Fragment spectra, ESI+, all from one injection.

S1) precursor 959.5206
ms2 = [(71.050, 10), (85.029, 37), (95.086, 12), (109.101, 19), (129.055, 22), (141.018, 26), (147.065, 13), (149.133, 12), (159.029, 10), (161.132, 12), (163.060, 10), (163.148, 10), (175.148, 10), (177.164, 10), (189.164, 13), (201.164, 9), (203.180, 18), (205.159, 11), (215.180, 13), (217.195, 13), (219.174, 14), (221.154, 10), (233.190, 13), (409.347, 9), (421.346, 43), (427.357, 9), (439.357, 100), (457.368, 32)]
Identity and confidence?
[M+H]+ of C48H78O19; a weak lead is soyasaponin A3, CC1OC(OC2C(OC3C(OC4CCC5(C)C(CCC6(C)C5CC=C5C7CC(C)(C)C(O)C(O)C7(C)CCC56C)C4(C)CO)OC(C(=O)O)C(O)C3O)OC(CO)C(O)C2O)C(O)C(O)C1O or something close to it. Estimated probability 0.53. Elutes at 5.6 min.
Annotated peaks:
- 71.050: C4H7O+
- 85.029: C4H5O2+
- 95.086: C7H11+
- 109.101: C8H13+
- 129.055: C6H9O3+
- 141.018: C6H5O4+
- 147.065: C6H11O4+
- 149.133: C11H17+
- 159.029: C6H7O5+
- 161.132: C12H17+
- 163.060: C6H11O5+
- 163.148: C12H19+
- 175.148: C13H19+
- 177.164: C13H21+
- 201.164: C15H21+
- 203.180: C15H23+
- 205.159: C14H21O+
- 215.180: C16H23+
- 217.195: C16H25+
- 219.174: C15H23O+
- 221.154: C14H21O2+
- 233.190: C16H25O+
- 409.347: C29H45O+
- 421.346: C30H45O+
- 427.357: C29H47O2+
- 439.357: C30H47O2+
- 457.368: C30H49O3+
Possible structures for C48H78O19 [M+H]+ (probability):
- CC1OC(OC2C(OC3C(OC4CCC5(C)C(CCC6(C)C5CC=C5C7CC(C)(CO)CC(O)C7(C)CCC56C)C4(C)CO)OC(C(=O)O)C(O)C3O)OC(CO)C(O)C2O)C(O)C(O)C1O: 0.20
- soyasaponin A3, CC1OC(OC2C(OC3C(OC4CCC5(C)C(CCC6(C)C5CC=C5C7CC(C)(C)C(O)C(O)C7(C)CCC56C)C4(C)CO)OC(C(=O)O)C(O)C3O)OC(CO)C(O)C2O)C(O)C(O)C1O: 0.10
- other: 0.70

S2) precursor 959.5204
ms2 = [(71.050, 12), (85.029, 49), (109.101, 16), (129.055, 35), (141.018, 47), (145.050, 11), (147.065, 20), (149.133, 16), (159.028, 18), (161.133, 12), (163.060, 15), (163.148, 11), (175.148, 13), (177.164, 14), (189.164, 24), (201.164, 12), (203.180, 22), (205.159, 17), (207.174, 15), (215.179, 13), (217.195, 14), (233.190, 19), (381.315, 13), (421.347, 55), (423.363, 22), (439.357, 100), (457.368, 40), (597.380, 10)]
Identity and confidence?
[M+H]+ of C48H78O19; a weak lead is soyasaponin A3, CC1OC(OC2C(OC3C(OC4CCC5(C)C(CCC6(C)C5CC=C5C7CC(C)(C)C(O)C(O)C7(C)CCC56C)C4(C)CO)OC(C(=O)O)C(O)C3O)OC(CO)C(O)C2O)C(O)C(O)C1O or something close to it. Estimated probability 0.53. Elutes at 5.6 min.
Annotated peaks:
- 71.050: C4H7O+
- 85.029: C4H5O2+
- 109.101: C8H13+
- 129.055: C6H9O3+
- 141.018: C6H5O4+
- 145.050: C6H9O4+
- 147.065: C6H11O4+
- 149.133: C11H17+
- 159.028: C6H7O5+
- 161.133: C12H17+
- 163.060: C6H11O5+
- 163.148: C12H19+
- 175.148: C13H19+
- 177.164: C13H21+
- 201.164: C15H21+
- 203.180: C15H23+
- 205.159: C14H21O+
- 207.174: C14H23O+
- 215.179: C16H23+
- 217.195: C16H25+
- 233.190: C16H25O+
- 381.315: C27H41O+
- 421.347: C30H45O+
- 423.363: C30H47O+
- 439.357: C30H47O2+
- 457.368: C30H49O3+
- 597.380: C36H53O7+
Possible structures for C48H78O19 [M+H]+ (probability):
- CC1OC(OC2C(OC3C(OC4CCC5(C)C(CCC6(C)C5CC=C5C7CC(C)(CO)CC(O)C7(C)CCC56C)C4(C)CO)OC(C(=O)O)C(O)C3O)OC(CO)C(O)C2O)C(O)C(O)C1O: 0.20
- soyasaponin A3, CC1OC(OC2C(OC3C(OC4CCC5(C)C(CCC6(C)C5CC=C5C7CC(C)(C)C(O)C(O)C7(C)CCC56C)C4(C)CO)OC(C(=O)O)C(O)C3O)OC(CO)C(O)C2O)C(O)C(O)C1O: 0.10
- other: 0.70

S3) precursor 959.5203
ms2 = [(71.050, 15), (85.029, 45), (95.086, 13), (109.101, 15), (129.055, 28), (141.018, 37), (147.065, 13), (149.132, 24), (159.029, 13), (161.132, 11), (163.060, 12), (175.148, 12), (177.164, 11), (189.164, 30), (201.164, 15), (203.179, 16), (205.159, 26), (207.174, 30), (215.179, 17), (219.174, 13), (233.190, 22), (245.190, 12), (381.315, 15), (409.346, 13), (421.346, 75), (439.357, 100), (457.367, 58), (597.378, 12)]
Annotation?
[M+H]+ of C48H78O19; a weak lead is soyasaponin A3, CC1OC(OC2C(OC3C(OC4CCC5(C)C(CCC6(C)C5CC=C5C7CC(C)(C)C(O)C(O)C7(C)CCC56C)C4(C)CO)OC(C(=O)O)C(O)C3O)OC(CO)C(O)C2O)C(O)C(O)C1O or something close to it. Estimated probability 0.53. Elutes at 5.7 min.
Annotated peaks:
- 71.050: C4H7O+
- 85.029: C4H5O2+
- 95.086: C7H11+
- 109.101: C8H13+
- 129.055: C6H9O3+
- 141.018: C6H5O4+
- 147.065: C6H11O4+
- 149.132: C11H17+
- 159.029: C6H7O5+
- 161.132: C12H17+
- 163.060: C6H11O5+
- 175.148: C13H19+
- 177.164: C13H21+
- 201.164: C15H21+
- 203.179: C15H23+
- 205.159: C14H21O+
- 207.174: C14H23O+
- 215.179: C16H23+
- 219.174: C15H23O+
- 233.190: C16H25O+
- 245.190: C17H25O+
- 381.315: C27H41O+
- 409.346: C29H45O+
- 421.346: C30H45O+
- 439.357: C30H47O2+
- 457.367: C30H49O3+
- 597.378: C36H53O7+
Possible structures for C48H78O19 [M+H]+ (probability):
- CC1OC(OC2C(OC3C(OC4CCC5(C)C(CCC6(C)C5CC=C5C7CC(C)(CO)CC(O)C7(C)CCC56C)C4(C)CO)OC(C(=O)O)C(O)C3O)OC(CO)C(O)C2O)C(O)C(O)C1O: 0.20
- soyasaponin A3, CC1OC(OC2C(OC3C(OC4CCC5(C)C(CCC6(C)C5CC=C5C7CC(C)(C)C(O)C(O)C7(C)CCC56C)C4(C)CO)OC(C(=O)O)C(O)C3O)OC(CO)C(O)C2O)C(O)C(O)C1O: 0.10
- other: 0.70

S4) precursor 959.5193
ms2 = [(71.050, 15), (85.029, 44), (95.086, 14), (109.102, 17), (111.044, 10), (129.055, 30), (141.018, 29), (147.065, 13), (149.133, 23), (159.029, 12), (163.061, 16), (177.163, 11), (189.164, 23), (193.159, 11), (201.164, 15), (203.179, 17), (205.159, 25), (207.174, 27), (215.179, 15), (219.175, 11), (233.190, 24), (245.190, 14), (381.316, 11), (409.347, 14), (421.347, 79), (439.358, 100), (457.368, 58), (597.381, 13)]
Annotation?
[M+H]+ of C48H78O19; a weak lead is soyasaponin A3, CC1OC(OC2C(OC3C(OC4CCC5(C)C(CCC6(C)C5CC=C5C7CC(C)(C)C(O)C(O)C7(C)CCC56C)C4(C)CO)OC(C(=O)O)C(O)C3O)OC(CO)C(O)C2O)C(O)C(O)C1O or something close to it. Estimated probability 0.53. Elutes at 5.7 min.
Annotated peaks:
- 71.050: C4H7O+
- 85.029: C4H5O2+
- 95.086: C7H11+
- 109.102: C8H13+
- 111.044: C6H7O2+
- 129.055: C6H9O3+
- 141.018: C6H5O4+
- 147.065: C6H11O4+
- 149.133: C11H17+
- 159.029: C6H7O5+
- 163.061: C6H11O5+
- 177.163: C13H21+
- 193.159: C13H21O+
- 201.164: C15H21+
- 203.179: C15H23+
- 205.159: C14H21O+
- 207.174: C14H23O+
- 215.179: C16H23+
- 219.175: C15H23O+
- 233.190: C16H25O+
- 245.190: C17H25O+
- 381.316: C27H41O+
- 409.347: C29H45O+
- 421.347: C30H45O+
- 439.358: C30H47O2+
- 457.368: C30H49O3+
- 597.381: C36H53O7+
Possible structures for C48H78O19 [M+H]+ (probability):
- CC1OC(OC2C(OC3C(OC4CCC5(C)C(CCC6(C)C5CC=C5C7CC(C)(CO)CC(O)C7(C)CCC56C)C4(C)CO)OC(C(=O)O)C(O)C3O)OC(CO)C(O)C2O)C(O)C(O)C1O: 0.20
- soyasaponin A3, CC1OC(OC2C(OC3C(OC4CCC5(C)C(CCC6(C)C5CC=C5C7CC(C)(C)C(O)C(O)C7(C)CCC56C)C4(C)CO)OC(C(=O)O)C(O)C3O)OC(CO)C(O)C2O)C(O)C(O)C1O: 0.10
- other: 0.70

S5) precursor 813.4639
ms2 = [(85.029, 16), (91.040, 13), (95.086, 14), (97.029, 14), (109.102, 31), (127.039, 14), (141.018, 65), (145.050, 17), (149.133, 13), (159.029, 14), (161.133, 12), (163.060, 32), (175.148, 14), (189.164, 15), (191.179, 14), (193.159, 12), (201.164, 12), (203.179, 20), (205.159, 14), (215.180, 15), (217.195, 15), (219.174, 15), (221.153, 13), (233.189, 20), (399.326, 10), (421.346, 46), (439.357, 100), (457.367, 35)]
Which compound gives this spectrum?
[M+H]+ of C42H68O15; a weak lead is Kudzusaponin SA1, CC1(C)CC2C3=CCC4C5(C)CCC(OC6OC(C(=O)O)C(O)C(O)C6OC6OC(CO)C(O)C(O)C6O)C(C)(CO)C5CCC4(C)C3(C)CCC2(C)C(O)C1O or something close to it. Estimated probability 0.52. Elutes at 5.7 min.
Annotated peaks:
- 85.029: C4H5O2+
- 91.040: C3H7O3+
- 95.086: C7H11+
- 97.029: C5H5O2+
- 109.102: C8H13+
- 127.039: C6H7O3+
- 141.018: C6H5O4+
- 145.050: C6H9O4+
- 149.133: C11H17+
- 159.029: C6H7O5+
- 161.133: C12H17+
- 163.060: C6H11O5+
- 175.148: C13H19+
- 191.179: C14H23+
- 193.159: C13H21O+
- 201.164: C15H21+
- 203.179: C15H23+
- 205.159: C14H21O+
- 215.180: C16H23+
- 217.195: C16H25+
- 219.174: C15H23O+
- 221.153: C14H21O2+
- 233.189: C16H25O+
- 399.326: C27H43O2+
- 421.346: C30H45O+
- 439.357: C30H47O2+
- 457.367: C30H49O3+
Possible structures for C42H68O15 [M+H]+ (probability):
- Kudzusaponin SA1, CC1(C)CC2C3=CCC4C5(C)CCC(OC6OC(C(=O)O)C(O)C(O)C6OC6OC(CO)C(O)C(O)C6O)C(C)(CO)C5CCC4(C)C3(C)CCC2(C)C(O)C1O: 0.16
- other: 0.84

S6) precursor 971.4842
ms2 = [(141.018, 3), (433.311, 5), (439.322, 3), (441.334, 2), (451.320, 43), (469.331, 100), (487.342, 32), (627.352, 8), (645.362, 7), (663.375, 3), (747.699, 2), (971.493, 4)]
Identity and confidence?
[M+H]+ of C48H74O20; a weak lead is CC1OC(OC2C(OC3C(OC4CCC5(C)C(CCC6(C)C5CC=C5C7CC(C)(C(=O)O)CC(=O)C7(C)CCC56C)C4(C)CO)OC(C(=O)O)C(O)C3O)OC(CO)C(O)C2O)C(O)C(O)C1O or something close to it. Class: Prenol lipids. Estimated probability 0.51. Elutes at 5.7 min.
Annotated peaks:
- 433.311: C30H41O2+
- 451.320: C30H43O3+
- 469.331: C30H45O4+
- 487.342: C30H47O5+
- 627.352: C36H51O9+
- 645.362: C36H53O10+
- 971.493: C48H75O20+ (precursor)

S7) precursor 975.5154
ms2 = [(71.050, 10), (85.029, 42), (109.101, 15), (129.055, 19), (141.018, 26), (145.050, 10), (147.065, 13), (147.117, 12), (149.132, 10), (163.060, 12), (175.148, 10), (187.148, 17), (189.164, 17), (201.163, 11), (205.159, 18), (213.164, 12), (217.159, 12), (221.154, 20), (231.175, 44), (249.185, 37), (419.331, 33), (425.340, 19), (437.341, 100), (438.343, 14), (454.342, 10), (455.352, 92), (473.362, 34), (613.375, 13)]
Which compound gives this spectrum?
[M+H]+ of C48H78O20; a weak lead is CC1OC(OC2C(OC3C(OC4CCC5(C)C(CCC6(C)C5CC=C5C7CC(C)(CO)C(O)C(O)C7(C)CCC56C)C4(C)CO)OC(C(=O)O)C(O)C3O)OC(CO)C(O)C2O)C(O)C(O)C1O or something close to it. Class: Prenol lipids. Estimated probability 0.51. Elutes at 5.8 min.
Annotated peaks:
- 71.050: C4H7O+
- 85.029: C4H5O2+
- 109.101: C8H13+
- 129.055: C6H9O3+
- 141.018: C6H5O4+
- 145.050: C6H9O4+
- 147.065: C6H11O4+
- 147.117: C11H15+
- 149.132: C11H17+
- 163.060: C6H11O5+
- 175.148: C13H19+
- 187.148: C14H19+
- 201.163: C15H21+
- 205.159: C14H21O+
- 213.164: C16H21+
- 217.159: C15H21O+
- 221.154: C14H21O2+
- 231.175: C16H23O+
- 249.185: C16H25O2+
- 419.331: C30H43O+
- 425.340: C29H45O2+
- 437.341: C30H45O2+
- 455.352: C30H47O3+
- 473.362: C30H49O4+
- 613.375: C36H53O8+

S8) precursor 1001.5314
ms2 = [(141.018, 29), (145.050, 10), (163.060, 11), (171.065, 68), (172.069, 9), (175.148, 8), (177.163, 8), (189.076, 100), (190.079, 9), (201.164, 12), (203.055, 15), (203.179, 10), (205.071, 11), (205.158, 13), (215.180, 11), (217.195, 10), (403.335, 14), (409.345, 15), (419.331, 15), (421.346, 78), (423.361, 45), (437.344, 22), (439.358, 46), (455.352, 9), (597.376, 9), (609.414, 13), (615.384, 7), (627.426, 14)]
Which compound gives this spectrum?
Likely formula C50H80O20 ([M+H]+, ion C50H81O20+). Estimated probability 0.90. Elutes at 5.8 min.
Annotated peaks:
- 141.018: C6H5O4+
- 145.050: C6H9O4+
- 163.060: C6H11O5+
- 171.065: C8H11O4+
- 175.148: C13H19+
- 177.163: C13H21+
- 189.076: C8H13O5+
- 201.164: C15H21+
- 203.055: C8H11O6+
- 203.179: C15H23+
- 205.071: C8H13O6+
- 205.158: C14H21O+
- 215.180: C16H23+
- 217.195: C16H25+
- 403.335: C30H43+
- 409.345: C29H45O+
- 419.331: C30H43O+
- 421.346: C30H45O+
- 423.361: C30H47O+
- 437.344: C30H45O2+
- 439.358: C30H47O2+
- 455.352: C30H47O3+
- 609.414: C38H57O6+
- 627.426: C38H59O7+

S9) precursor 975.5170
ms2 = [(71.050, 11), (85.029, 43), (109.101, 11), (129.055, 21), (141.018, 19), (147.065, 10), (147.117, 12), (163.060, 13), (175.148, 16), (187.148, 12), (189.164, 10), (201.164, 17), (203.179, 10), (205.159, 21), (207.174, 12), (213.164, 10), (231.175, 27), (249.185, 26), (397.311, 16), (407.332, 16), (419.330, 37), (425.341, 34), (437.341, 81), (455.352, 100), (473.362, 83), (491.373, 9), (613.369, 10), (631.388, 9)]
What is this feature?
[M+H]+ of C48H78O20; a weak lead is CC1OC(OC2C(OC3C(OC4CCC5(C)C(CCC6(C)C5CC=C5C7CC(C)(CO)C(O)C(O)C7(C)CCC56C)C4(C)CO)OC(C(=O)O)C(O)C3O)OC(CO)C(O)C2O)C(O)C(O)C1O or something close to it. Class: Prenol lipids. Estimated probability 0.51. Elutes at 5.8 min.
Annotated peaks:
- 71.050: C4H7O+
- 85.029: C4H5O2+
- 109.101: C8H13+
- 129.055: C6H9O3+
- 141.018: C6H5O4+
- 147.065: C6H11O4+
- 147.117: C11H15+
- 163.060: C6H11O5+
- 175.148: C13H19+
- 187.148: C14H19+
- 201.164: C15H21+
- 203.179: C15H23+
- 205.159: C14H21O+
- 207.174: C14H23O+
- 213.164: C16H21+
- 231.175: C16H23O+
- 249.185: C16H25O2+
- 397.311: C27H41O2+
- 407.332: C29H43O+
- 419.330: C30H43O+
- 425.341: C29H45O2+
- 437.341: C30H45O2+
- 455.352: C30H47O3+
- 473.362: C30H49O4+
- 491.373: C30H51O5+
- 631.388: C36H55O9+

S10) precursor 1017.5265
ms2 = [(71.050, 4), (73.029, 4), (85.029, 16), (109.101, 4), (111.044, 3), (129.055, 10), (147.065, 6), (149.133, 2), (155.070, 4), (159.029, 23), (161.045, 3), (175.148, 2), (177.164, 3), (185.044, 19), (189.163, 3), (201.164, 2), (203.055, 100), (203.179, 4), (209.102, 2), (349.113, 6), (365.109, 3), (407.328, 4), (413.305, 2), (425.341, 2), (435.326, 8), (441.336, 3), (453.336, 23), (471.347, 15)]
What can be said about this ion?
Best ion formula, uncertain: C50H81O21+. Estimated probability 0.51. Elutes at 5.8 min.
Annotated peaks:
- 73.029: C3H5O2+
- 85.029: C4H5O2+
- 129.055: C6H9O3+
- 147.065: C6H11O4+
- 155.070: C8H11O3+
- 159.029: C6H7O5+
- 185.044: C8H9O5+
- 203.055: C8H11O6+
- 203.179: C15H23+
- 349.113: C14H21O10+
- 435.326: C30H43O2+
- 453.336: C30H45O3+
- 471.347: C30H47O4+

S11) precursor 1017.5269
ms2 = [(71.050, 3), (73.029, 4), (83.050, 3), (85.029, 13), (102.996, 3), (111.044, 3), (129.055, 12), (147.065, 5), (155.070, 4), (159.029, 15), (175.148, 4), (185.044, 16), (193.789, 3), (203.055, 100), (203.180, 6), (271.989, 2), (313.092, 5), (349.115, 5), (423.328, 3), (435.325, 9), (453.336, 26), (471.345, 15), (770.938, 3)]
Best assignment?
Best ion formula, uncertain: C50H81O21+. Estimated probability 0.51. Elutes at 5.8 min.
Annotated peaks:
- 85.029: C4H5O2+
- 129.055: C6H9O3+
- 147.065: C6H11O4+
- 159.029: C6H7O5+
- 185.044: C8H9O5+
- 203.055: C8H11O6+
- 203.180: C15H23+
- 313.092: C14H17O8+
- 349.115: C14H21O10+
- 435.325: C30H43O2+
- 453.336: C30H45O3+

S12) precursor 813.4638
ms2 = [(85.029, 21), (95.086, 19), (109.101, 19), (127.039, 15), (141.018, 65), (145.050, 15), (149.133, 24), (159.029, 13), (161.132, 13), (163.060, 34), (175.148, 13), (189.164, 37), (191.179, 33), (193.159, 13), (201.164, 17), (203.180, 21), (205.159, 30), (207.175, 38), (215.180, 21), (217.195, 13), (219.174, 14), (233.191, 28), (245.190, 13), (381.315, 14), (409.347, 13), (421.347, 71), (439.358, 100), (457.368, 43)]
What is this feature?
[M+H]+ of C42H68O15; a weak lead is Kudzusaponin SA1, CC1(C)CC2C3=CCC4C5(C)CCC(OC6OC(C(=O)O)C(O)C(O)C6OC6OC(CO)C(O)C(O)C6O)C(C)(CO)C5CCC4(C)C3(C)CCC2(C)C(O)C1O or something close to it. Estimated probability 0.52. Elutes at 5.8 min.
Annotated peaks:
- 85.029: C4H5O2+
- 95.086: C7H11+
- 109.101: C8H13+
- 127.039: C6H7O3+
- 141.018: C6H5O4+
- 145.050: C6H9O4+
- 149.133: C11H17+
- 159.029: C6H7O5+
- 161.132: C12H17+
- 163.060: C6H11O5+
- 175.148: C13H19+
- 191.179: C14H23+
- 193.159: C13H21O+
- 201.164: C15H21+
- 203.180: C15H23+
- 205.159: C14H21O+
- 207.175: C14H23O+
- 215.180: C16H23+
- 217.195: C16H25+
- 219.174: C15H23O+
- 233.191: C16H25O+
- 245.190: C17H25O+
- 381.315: C27H41O+
- 409.347: C29H45O+
- 421.347: C30H45O+
- 439.358: C30H47O2+
- 457.368: C30H49O3+
Possible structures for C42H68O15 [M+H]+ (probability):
- Kudzusaponin SA1, CC1(C)CC2C3=CCC4C5(C)CCC(OC6OC(C(=O)O)C(O)C(O)C6OC6OC(CO)C(O)C(O)C6O)C(C)(CO)C5CCC4(C)C3(C)CCC2(C)C(O)C1O: 0.16
- other: 0.84

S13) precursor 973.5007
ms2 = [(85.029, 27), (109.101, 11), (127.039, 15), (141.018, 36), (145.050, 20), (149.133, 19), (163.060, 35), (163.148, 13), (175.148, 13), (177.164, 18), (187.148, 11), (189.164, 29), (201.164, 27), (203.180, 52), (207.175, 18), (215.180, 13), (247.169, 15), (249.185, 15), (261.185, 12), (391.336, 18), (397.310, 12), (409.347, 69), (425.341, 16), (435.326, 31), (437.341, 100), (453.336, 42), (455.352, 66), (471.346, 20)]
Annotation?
[M+H]+ of C48H76O20; a weak lead is CC1(C)CCC2(C(=O)OC3OC(CO)C(O)C(O)C3O)CCC3(C)C(=CCC4C5(C)CCC(OC6OC(CO)C(O)C(OC7OC(C(=O)O)C(O)C(O)C7O)C6O)C(C)(CO)C5CCC43C)C2C1 or something close to it. Class: Prenol lipids. Estimated probability 0.52. Elutes at 5.8 min.
Annotated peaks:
- 85.029: C4H5O2+
- 109.101: C8H13+
- 127.039: C6H7O3+
- 141.018: C6H5O4+
- 145.050: C6H9O4+
- 149.133: C11H17+
- 163.060: C6H11O5+
- 163.148: C12H19+
- 175.148: C13H19+
- 177.164: C13H21+
- 187.148: C14H19+
- 201.164: C15H21+
- 203.180: C15H23+
- 207.175: C14H23O+
- 215.180: C16H23+
- 247.169: C16H23O2+
- 249.185: C16H25O2+
- 261.185: C17H25O2+
- 391.336: C29H43+
- 397.310: C27H41O2+
- 409.347: C29H45O+
- 425.341: C29H45O2+
- 435.326: C30H43O2+
- 437.341: C30H45O2+
- 453.336: C30H45O3+
- 455.352: C30H47O3+
- 471.346: C30H47O4+

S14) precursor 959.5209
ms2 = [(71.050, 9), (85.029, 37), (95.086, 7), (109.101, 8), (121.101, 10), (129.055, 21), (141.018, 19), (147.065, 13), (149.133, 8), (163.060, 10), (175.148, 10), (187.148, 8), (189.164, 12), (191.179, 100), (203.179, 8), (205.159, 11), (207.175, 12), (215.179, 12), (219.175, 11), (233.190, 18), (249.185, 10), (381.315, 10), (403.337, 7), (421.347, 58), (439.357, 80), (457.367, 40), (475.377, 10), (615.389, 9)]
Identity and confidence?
[M+H]+ of C48H78O19; a weak lead is soyasaponin A3, CC1OC(OC2C(OC3C(OC4CCC5(C)C(CCC6(C)C5CC=C5C7CC(C)(C)C(O)C(O)C7(C)CCC56C)C4(C)CO)OC(C(=O)O)C(O)C3O)OC(CO)C(O)C2O)C(O)C(O)C1O or something close to it. Estimated probability 0.52. Elutes at 5.8 min.
Annotated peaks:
- 71.050: C4H7O+
- 85.029: C4H5O2+
- 95.086: C7H11+
- 109.101: C8H13+
- 121.101: C9H13+
- 129.055: C6H9O3+
- 141.018: C6H5O4+
- 147.065: C6H11O4+
- 149.133: C11H17+
- 163.060: C6H11O5+
- 175.148: C13H19+
- 187.148: C14H19+
- 191.179: C14H23+
- 203.179: C15H23+
- 205.159: C14H21O+
- 207.175: C14H23O+
- 215.179: C16H23+
- 219.175: C15H23O+
- 233.190: C16H25O+
- 249.185: C16H25O2+
- 381.315: C27H41O+
- 403.337: C30H43+
- 421.347: C30H45O+
- 439.357: C30H47O2+
- 457.367: C30H49O3+
- 475.377: C30H51O4+
- 615.389: C36H55O8+
Possible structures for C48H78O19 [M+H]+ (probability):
- CC1OC(OC2C(OC3C(OC4CCC5(C)C(CCC6(C)C5CC=C5C7CC(C)(CO)CC(O)C7(C)CCC56C)C4(C)CO)OC(C(=O)O)C(O)C3O)OC(CO)C(O)C2O)C(O)C(O)C1O: 0.20
- soyasaponin A3, CC1OC(OC2C(OC3C(OC4CCC5(C)C(CCC6(C)C5CC=C5C7CC(C)(C)C(O)C(O)C7(C)CCC56C)C4(C)CO)OC(C(=O)O)C(O)C3O)OC(CO)C(O)C2O)C(O)C(O)C1O: 0.10
- other: 0.70

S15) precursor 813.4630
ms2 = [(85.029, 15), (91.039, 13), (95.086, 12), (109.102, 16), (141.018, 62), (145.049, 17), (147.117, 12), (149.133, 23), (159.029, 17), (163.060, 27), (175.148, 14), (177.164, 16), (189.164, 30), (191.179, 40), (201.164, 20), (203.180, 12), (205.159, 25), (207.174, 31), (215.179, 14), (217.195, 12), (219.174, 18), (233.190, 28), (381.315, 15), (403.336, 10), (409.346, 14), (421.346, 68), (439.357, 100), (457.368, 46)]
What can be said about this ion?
[M+H]+ of C42H68O15; a weak lead is Kudzusaponin SA1, CC1(C)CC2C3=CCC4C5(C)CCC(OC6OC(C(=O)O)C(O)C(O)C6OC6OC(CO)C(O)C(O)C6O)C(C)(CO)C5CCC4(C)C3(C)CCC2(C)C(O)C1O or something close to it. Estimated probability 0.52. Elutes at 5.8 min.
Annotated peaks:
- 85.029: C4H5O2+
- 91.039: C3H7O3+
- 95.086: C7H11+
- 109.102: C8H13+
- 141.018: C6H5O4+
- 145.049: C6H9O4+
- 147.117: C11H15+
- 149.133: C11H17+
- 159.029: C6H7O5+
- 163.060: C6H11O5+
- 175.148: C13H19+
- 177.164: C13H21+
- 191.179: C14H23+
- 201.164: C15H21+
- 203.180: C15H23+
- 205.159: C14H21O+
- 207.174: C14H23O+
- 215.179: C16H23+
- 217.195: C16H25+
- 219.174: C15H23O+
- 233.190: C16H25O+
- 381.315: C27H41O+
- 403.336: C30H43+
- 409.346: C29H45O+
- 421.346: C30H45O+
- 439.357: C30H47O2+
- 457.368: C30H49O3+
Possible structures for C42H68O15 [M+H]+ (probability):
- Kudzusaponin SA1, CC1(C)CC2C3=CCC4C5(C)CCC(OC6OC(C(=O)O)C(O)C(O)C6OC6OC(CO)C(O)C(O)C6O)C(C)(CO)C5CCC4(C)C3(C)CCC2(C)C(O)C1O: 0.16
- other: 0.84

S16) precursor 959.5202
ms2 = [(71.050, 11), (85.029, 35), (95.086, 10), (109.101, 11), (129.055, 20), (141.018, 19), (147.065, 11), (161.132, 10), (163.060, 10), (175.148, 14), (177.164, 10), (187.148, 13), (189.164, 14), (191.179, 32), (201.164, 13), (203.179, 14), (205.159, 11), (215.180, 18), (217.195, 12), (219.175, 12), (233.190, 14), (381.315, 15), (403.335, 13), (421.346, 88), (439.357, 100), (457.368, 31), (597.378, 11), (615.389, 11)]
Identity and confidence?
[M+H]+ of C48H78O19; a weak lead is soyasaponin A3, CC1OC(OC2C(OC3C(OC4CCC5(C)C(CCC6(C)C5CC=C5C7CC(C)(C)C(O)C(O)C7(C)CCC56C)C4(C)CO)OC(C(=O)O)C(O)C3O)OC(CO)C(O)C2O)C(O)C(O)C1O or something close to it. Estimated probability 0.53. Elutes at 5.9 min.
Annotated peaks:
- 71.050: C4H7O+
- 85.029: C4H5O2+
- 95.086: C7H11+
- 109.101: C8H13+
- 129.055: C6H9O3+
- 141.018: C6H5O4+
- 147.065: C6H11O4+
- 161.132: C12H17+
- 163.060: C6H11O5+
- 175.148: C13H19+
- 177.164: C13H21+
- 187.148: C14H19+
- 191.179: C14H23+
- 201.164: C15H21+
- 203.179: C15H23+
- 205.159: C14H21O+
- 215.180: C16H23+
- 217.195: C16H25+
- 219.175: C15H23O+
- 233.190: C16H25O+
- 381.315: C27H41O+
- 403.335: C30H43+
- 421.346: C30H45O+
- 439.357: C30H47O2+
- 457.368: C30H49O3+
- 597.378: C36H53O7+
- 615.389: C36H55O8+
Possible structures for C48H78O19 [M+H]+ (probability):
- CC1OC(OC2C(OC3C(OC4CCC5(C)C(CCC6(C)C5CC=C5C7CC(C)(CO)CC(O)C7(C)CCC56C)C4(C)CO)OC(C(=O)O)C(O)C3O)OC(CO)C(O)C2O)C(O)C(O)C1O: 0.20
- soyasaponin A3, CC1OC(OC2C(OC3C(OC4CCC5(C)C(CCC6(C)C5CC=C5C7CC(C)(C)C(O)C(O)C7(C)CCC56C)C4(C)CO)OC(C(=O)O)C(O)C3O)OC(CO)C(O)C2O)C(O)C(O)C1O: 0.10
- other: 0.70

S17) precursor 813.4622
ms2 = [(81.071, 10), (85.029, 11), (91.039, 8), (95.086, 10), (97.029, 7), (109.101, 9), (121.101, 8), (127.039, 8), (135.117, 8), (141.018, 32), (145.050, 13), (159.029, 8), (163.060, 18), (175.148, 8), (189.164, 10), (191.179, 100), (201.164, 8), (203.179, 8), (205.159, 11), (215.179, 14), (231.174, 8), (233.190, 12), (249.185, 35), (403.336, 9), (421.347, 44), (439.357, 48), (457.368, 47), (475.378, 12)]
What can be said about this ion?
[M+H]+ of C42H68O15; a weak lead is Kudzusaponin SA1, CC1(C)CC2C3=CCC4C5(C)CCC(OC6OC(C(=O)O)C(O)C(O)C6OC6OC(CO)C(O)C(O)C6O)C(C)(CO)C5CCC4(C)C3(C)CCC2(C)C(O)C1O or something close to it. Estimated probability 0.52. Elutes at 5.9 min.
Annotated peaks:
- 81.071: C6H9+
- 85.029: C4H5O2+
- 91.039: C3H7O3+
- 95.086: C7H11+
- 97.029: C5H5O2+
- 109.101: C8H13+
- 121.101: C9H13+
- 127.039: C6H7O3+
- 135.117: C10H15+
- 141.018: C6H5O4+
- 145.050: C6H9O4+
- 159.029: C6H7O5+
- 163.060: C6H11O5+
- 175.148: C13H19+
- 191.179: C14H23+
- 201.164: C15H21+
- 203.179: C15H23+
- 205.159: C14H21O+
- 215.179: C16H23+
- 231.174: C16H23O+
- 233.190: C16H25O+
- 249.185: C16H25O2+
- 403.336: C30H43+
- 421.347: C30H45O+
- 439.357: C30H47O2+
- 457.368: C30H49O3+
- 475.378: C30H51O4+
Possible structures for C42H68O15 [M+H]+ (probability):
- Kudzusaponin SA1, CC1(C)CC2C3=CCC4C5(C)CCC(OC6OC(C(=O)O)C(O)C(O)C6OC6OC(CO)C(O)C(O)C6O)C(C)(CO)C5CCC4(C)C3(C)CCC2(C)C(O)C1O: 0.16
- other: 0.84

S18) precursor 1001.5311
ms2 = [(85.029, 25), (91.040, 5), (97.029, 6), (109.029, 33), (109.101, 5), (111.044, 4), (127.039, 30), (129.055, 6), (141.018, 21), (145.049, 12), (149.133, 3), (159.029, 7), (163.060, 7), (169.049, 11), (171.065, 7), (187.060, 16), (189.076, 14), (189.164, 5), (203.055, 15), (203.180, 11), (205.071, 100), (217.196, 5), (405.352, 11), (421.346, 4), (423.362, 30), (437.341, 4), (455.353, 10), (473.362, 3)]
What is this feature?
Likely formula C50H80O20 ([M+H]+, ion C50H81O20+). Estimated probability 0.85. Elutes at 5.9 min.
Annotated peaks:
- 85.029: C4H5O2+
- 91.040: C3H7O3+
- 97.029: C5H5O2+
- 109.029: C6H5O2+
- 109.101: C8H13+
- 127.039: C6H7O3+
- 129.055: C6H9O3+
- 141.018: C6H5O4+
- 145.049: C6H9O4+
- 159.029: C6H7O5+
- 163.060: C6H11O5+
- 169.049: C8H9O4+
- 171.065: C8H11O4+
- 187.060: C8H11O5+
- 189.076: C8H13O5+
- 203.055: C8H11O6+
- 203.180: C15H23+
- 205.071: C8H13O6+
- 217.196: C16H25+
- 405.352: C30H45+
- 421.346: C30H45O+
- 423.362: C30H47O+
- 437.341: C30H45O2+
- 455.353: C30H47O3+

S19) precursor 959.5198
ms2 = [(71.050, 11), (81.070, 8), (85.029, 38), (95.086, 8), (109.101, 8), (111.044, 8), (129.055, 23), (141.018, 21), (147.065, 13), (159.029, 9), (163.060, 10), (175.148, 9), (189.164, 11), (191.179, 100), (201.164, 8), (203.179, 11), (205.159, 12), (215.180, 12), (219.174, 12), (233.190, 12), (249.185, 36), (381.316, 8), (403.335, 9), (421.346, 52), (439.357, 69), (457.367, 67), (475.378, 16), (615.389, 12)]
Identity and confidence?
[M+H]+ of C48H78O19; a weak lead is soyasaponin A3, CC1OC(OC2C(OC3C(OC4CCC5(C)C(CCC6(C)C5CC=C5C7CC(C)(C)C(O)C(O)C7(C)CCC56C)C4(C)CO)OC(C(=O)O)C(O)C3O)OC(CO)C(O)C2O)C(O)C(O)C1O or something close to it. Estimated probability 0.52. Elutes at 5.9 min.
Annotated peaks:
- 71.050: C4H7O+
- 81.070: C6H9+
- 85.029: C4H5O2+
- 95.086: C7H11+
- 109.101: C8H13+
- 111.044: C6H7O2+
- 129.055: C6H9O3+
- 141.018: C6H5O4+
- 147.065: C6H11O4+
- 159.029: C6H7O5+
- 163.060: C6H11O5+
- 175.148: C13H19+
- 191.179: C14H23+
- 201.164: C15H21+
- 203.179: C15H23+
- 205.159: C14H21O+
- 215.180: C16H23+
- 219.174: C15H23O+
- 233.190: C16H25O+
- 249.185: C16H25O2+
- 381.316: C27H41O+
- 403.335: C30H43+
- 421.346: C30H45O+
- 439.357: C30H47O2+
- 457.367: C30H49O3+
- 475.378: C30H51O4+
- 615.389: C36H55O8+
Possible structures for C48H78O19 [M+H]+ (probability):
- CC1OC(OC2C(OC3C(OC4CCC5(C)C(CCC6(C)C5CC=C5C7CC(C)(CO)CC(O)C7(C)CCC56C)C4(C)CO)OC(C(=O)O)C(O)C3O)OC(CO)C(O)C2O)C(O)C(O)C1O: 0.20
- soyasaponin A3, CC1OC(OC2C(OC3C(OC4CCC5(C)C(CCC6(C)C5CC=C5C7CC(C)(C)C(O)C(O)C7(C)CCC56C)C4(C)CO)OC(C(=O)O)C(O)C3O)OC(CO)C(O)C2O)C(O)C(O)C1O: 0.10
- other: 0.70

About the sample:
Organism: Arachis hypogaea
Mass spectrometer: Orbitrap Fusion
Study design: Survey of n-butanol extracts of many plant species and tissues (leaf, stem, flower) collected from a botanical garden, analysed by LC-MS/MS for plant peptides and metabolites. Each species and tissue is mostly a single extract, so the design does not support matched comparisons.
Setting: botanical garden, adult live plants
Study: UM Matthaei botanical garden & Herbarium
Tags: Plant peptides
Accession: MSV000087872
